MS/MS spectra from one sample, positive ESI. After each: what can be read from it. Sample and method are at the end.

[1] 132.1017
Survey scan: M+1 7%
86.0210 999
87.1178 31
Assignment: Tentative composition C6H14NO2+. Much of the strong signal is not assigned to this ion. It comes off at 723 s. Energy setting: 35.

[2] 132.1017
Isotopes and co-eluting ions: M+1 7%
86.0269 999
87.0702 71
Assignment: Ion formula C6H14NO2+; adduct and structure open. A better scan would help confirm this. Much of the strong signal is not assigned to this ion. It comes off at 723 s. Energy setting: 35.

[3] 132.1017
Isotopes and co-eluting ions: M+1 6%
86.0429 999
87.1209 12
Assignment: Ion formula C6H14NO2+; adduct and structure open. A better scan would help confirm this. Much of the strong signal is not assigned to this ion. It comes off at 724 s. Energy setting: 35.

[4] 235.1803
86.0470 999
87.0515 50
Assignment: Tentative composition C14H23N2O+. It comes off at 724 s. Energy setting: 35.

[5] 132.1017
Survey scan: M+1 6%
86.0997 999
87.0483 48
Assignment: Ion formula C6H14NO2+; adduct and structure open. A better scan would help confirm this. It comes off at 725 s. Energy setting: 35.

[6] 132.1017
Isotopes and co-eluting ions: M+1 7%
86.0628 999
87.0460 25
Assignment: Tentative composition C6H14NO2+. Much of the strong signal is not assigned to this ion. It comes off at 726 s. Energy setting: 35.

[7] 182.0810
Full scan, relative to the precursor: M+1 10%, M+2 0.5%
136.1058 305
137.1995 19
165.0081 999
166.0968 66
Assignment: Tentative composition C9H12NO3+. A better scan would help confirm this. Much of the strong signal is not assigned to this ion. It comes off at 726 s. Energy setting: 35.

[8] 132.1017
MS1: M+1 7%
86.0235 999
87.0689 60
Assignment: Tentative composition C6H14NO2+. A better scan would help confirm this. Much of the strong signal is not assigned to this ion. It comes off at 726 s. Energy setting: 35.

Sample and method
Species named by the depositors: Cucurbita maxima
Instrument: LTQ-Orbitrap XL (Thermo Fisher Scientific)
Sample metadata: treatment: raw; organism: Cucurbita maxima; tissue: fruit
Dataset: LC-MS analysis of boiled squash
